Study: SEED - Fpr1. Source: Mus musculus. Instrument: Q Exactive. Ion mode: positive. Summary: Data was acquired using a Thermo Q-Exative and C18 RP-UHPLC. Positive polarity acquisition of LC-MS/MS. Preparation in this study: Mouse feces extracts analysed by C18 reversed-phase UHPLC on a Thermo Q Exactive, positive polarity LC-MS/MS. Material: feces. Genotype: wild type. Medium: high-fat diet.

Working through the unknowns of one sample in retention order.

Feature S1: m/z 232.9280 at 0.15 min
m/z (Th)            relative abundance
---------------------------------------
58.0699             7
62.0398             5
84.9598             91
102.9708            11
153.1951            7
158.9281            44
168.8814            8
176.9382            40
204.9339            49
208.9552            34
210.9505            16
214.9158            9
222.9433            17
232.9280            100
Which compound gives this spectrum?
Likely inorganic or metal-containing ion.

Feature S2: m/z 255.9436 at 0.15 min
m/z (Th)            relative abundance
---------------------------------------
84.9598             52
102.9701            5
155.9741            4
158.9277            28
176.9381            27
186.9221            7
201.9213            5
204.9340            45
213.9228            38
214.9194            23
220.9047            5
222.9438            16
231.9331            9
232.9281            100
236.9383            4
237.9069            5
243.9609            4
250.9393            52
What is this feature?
Likely inorganic or metal-containing ion.

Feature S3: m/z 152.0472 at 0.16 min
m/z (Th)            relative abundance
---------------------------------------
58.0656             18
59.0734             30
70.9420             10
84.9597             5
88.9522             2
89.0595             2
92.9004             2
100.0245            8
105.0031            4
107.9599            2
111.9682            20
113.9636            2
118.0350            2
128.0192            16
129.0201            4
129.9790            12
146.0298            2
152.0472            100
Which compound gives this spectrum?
By mass alone: 89.0595 C4H9O2+, 58.0656 C3H8N+.

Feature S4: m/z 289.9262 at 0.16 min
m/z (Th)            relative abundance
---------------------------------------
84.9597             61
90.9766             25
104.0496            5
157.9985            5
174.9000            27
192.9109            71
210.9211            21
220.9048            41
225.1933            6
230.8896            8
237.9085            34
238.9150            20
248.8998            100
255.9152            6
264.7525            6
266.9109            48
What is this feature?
Likely inorganic or metal-containing ion.

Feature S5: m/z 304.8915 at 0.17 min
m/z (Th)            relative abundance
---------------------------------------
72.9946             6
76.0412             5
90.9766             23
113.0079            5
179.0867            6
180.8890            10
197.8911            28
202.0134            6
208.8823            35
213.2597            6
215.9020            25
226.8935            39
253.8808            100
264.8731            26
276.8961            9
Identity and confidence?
Likely inorganic or metal-containing ion.

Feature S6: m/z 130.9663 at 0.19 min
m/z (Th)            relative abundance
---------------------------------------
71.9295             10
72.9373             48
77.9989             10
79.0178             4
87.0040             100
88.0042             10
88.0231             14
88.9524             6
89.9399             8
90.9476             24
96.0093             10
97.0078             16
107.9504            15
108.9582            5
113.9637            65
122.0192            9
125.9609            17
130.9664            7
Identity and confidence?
Probably not a sample metabolite as such: iron adduct ion, FeC2H5NO2+.

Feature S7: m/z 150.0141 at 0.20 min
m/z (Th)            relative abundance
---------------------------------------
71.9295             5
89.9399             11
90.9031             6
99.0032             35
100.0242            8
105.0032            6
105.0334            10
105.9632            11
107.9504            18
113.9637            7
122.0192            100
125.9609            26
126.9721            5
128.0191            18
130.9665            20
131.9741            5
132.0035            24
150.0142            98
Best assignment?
Losses from the precursor: H2O to 132.0035, CO to 122.0192.

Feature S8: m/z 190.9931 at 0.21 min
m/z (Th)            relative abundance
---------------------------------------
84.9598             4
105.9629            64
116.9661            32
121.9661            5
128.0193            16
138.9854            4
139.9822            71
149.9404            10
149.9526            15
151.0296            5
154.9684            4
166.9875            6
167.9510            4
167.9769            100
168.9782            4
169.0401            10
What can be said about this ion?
Likely inorganic or metal-containing ion.

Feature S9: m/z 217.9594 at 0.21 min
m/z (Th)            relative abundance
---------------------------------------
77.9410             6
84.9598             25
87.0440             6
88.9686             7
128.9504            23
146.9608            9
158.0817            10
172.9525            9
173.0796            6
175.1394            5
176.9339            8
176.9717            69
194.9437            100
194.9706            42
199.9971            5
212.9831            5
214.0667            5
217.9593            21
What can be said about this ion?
Likely inorganic or metal-containing ion.

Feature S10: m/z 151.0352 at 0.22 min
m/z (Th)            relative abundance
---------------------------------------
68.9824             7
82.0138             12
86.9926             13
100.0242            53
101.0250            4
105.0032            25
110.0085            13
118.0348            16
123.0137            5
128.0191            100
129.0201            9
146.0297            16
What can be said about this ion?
Probably not a sample metabolite as such: magnesium adduct ion, MgC5H7N2O2+.

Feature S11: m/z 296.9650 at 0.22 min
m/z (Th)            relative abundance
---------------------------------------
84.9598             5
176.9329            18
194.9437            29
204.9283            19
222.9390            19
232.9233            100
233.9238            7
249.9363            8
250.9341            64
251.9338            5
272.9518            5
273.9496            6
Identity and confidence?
Likely inorganic or metal-containing ion.

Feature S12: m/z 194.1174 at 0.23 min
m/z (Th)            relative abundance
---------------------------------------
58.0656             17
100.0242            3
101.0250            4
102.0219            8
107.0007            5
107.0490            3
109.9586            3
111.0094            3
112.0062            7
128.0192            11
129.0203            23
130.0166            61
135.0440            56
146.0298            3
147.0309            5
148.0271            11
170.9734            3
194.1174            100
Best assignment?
Best ion formula, uncertain: C11H16NO2+.

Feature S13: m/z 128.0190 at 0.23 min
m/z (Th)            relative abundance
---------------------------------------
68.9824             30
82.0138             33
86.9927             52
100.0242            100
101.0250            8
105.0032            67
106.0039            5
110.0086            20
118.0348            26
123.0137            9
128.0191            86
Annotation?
Probably not a sample metabolite as such: magnesium adduct ion, MgC3H6NO3+.

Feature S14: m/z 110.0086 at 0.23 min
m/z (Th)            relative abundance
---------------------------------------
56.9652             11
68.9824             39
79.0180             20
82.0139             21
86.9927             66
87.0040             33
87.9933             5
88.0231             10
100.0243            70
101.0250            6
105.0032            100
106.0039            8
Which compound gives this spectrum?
Probably not a sample metabolite as such: magnesium adduct ion, MgC3H4NO2+.

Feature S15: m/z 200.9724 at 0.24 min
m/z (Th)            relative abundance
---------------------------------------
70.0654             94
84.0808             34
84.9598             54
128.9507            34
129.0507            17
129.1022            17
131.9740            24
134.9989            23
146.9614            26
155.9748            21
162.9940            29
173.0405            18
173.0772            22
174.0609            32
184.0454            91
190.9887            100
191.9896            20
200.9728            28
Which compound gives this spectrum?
Probably not a sample metabolite as such: iron adduct ion, FeC5H7NO4+. A better scan would help confirm this.

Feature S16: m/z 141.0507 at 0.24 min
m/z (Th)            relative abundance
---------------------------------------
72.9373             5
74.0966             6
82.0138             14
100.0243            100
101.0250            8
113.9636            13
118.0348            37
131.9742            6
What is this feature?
Probably not a sample metabolite as such: magnesium adduct ion, MgC4H9N2O2+.

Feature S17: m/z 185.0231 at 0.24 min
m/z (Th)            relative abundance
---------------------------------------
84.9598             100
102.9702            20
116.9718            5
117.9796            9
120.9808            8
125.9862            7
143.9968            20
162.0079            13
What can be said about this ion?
Probably not a sample metabolite as such: calcium adduct ion, CaC5H9N2O3+.

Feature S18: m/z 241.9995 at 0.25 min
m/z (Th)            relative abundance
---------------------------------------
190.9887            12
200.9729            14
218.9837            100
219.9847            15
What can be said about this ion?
Likely inorganic or metal-containing ion.

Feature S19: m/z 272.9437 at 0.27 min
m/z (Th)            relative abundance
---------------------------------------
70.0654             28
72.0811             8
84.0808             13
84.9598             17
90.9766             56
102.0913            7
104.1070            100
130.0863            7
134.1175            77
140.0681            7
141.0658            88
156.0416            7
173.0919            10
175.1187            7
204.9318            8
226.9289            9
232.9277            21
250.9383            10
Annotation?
Likely inorganic or metal-containing ion. A better scan would help confirm this.

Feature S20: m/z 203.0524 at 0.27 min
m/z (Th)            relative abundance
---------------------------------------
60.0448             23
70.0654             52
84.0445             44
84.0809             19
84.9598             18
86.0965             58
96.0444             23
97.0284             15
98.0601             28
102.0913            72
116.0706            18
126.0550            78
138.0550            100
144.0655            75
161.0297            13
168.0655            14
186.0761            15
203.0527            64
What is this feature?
By mass alone: 138.0550 C7H8NO2+, 126.0550 C6H8NO2+, 98.0601 C5H8NO+, 96.0444 C5H6NO+, 84.0445 C4H6NO+, 60.0448 C2H6NO+. Often a marker: 84.0445 (glutamate or glutamine fragment); isomers are possible.

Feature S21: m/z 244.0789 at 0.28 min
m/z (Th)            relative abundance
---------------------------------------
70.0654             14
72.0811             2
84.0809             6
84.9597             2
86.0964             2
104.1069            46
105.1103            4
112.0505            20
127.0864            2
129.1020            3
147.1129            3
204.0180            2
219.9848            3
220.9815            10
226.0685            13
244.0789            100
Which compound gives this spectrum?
Likely formula C8H15NO6 ([M+Na]+, ion C8H15NNaO6+). Likely class: Organooxygen compounds.
Candidates for C8H15NO6 [M+Na]+, with the chance of each: CN(C=O)C1C(O)OC(CO)C(O)C1O 30%; N-acetylglucosamine, CC(=O)NC1C(O)OC(CO)C(O)C1O 8%; N-Acetyl-D-Mannosamine, CC(=O)NC(C=O)C(O)C(O)C(O)CO 6%; something else 56%
Peak formulas, by exact mass: 244.0789: C8H15NNaO6+ (precursor); 226.0685: C8H13NNaO5+ (loss of H2O); 104.1069: C5H14NO+ (loss of C3HNaO5); 86.0964: C5H12N+ (loss of C3H3NaO6); 84.0809: C5H10N+ (loss of C3H5NaO6); 72.0811: C4H10N+ (loss of C4H5NaO6); 70.0654: C4H8N+ (loss of C4H7NaO6)

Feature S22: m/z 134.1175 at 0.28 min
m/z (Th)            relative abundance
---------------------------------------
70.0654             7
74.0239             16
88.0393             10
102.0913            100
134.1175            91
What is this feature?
Best ion formula, uncertain: C6H16NO2+.
Peak formulas, by exact mass: 134.1175: C6H16NO2+ (precursor); 102.0913: C5H12NO+ (loss of CH4O); 70.0654: C4H8N+ (loss of C2H8O2)

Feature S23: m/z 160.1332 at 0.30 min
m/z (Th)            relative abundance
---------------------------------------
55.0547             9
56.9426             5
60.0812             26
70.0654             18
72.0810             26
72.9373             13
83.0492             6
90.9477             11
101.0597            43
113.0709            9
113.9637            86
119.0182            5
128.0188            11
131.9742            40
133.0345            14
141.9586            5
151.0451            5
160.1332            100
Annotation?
Best ion formula, uncertain: C8H18NO2+.

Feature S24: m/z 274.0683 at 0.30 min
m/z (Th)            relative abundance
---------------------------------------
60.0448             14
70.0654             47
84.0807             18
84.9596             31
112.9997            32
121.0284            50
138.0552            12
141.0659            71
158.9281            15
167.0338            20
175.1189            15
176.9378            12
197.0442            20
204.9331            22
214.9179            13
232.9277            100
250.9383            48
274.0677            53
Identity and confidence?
Best ion formula, uncertain: C9H17KNO6+. This ion alone may not settle the call.

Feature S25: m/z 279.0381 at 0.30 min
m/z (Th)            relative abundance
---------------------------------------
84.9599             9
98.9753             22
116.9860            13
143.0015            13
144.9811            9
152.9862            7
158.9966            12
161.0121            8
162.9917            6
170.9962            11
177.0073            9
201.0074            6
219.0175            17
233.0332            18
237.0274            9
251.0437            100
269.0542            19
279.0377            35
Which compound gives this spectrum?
Probably not a sample metabolite as such: calcium adduct ion, CaC8H15O8+.
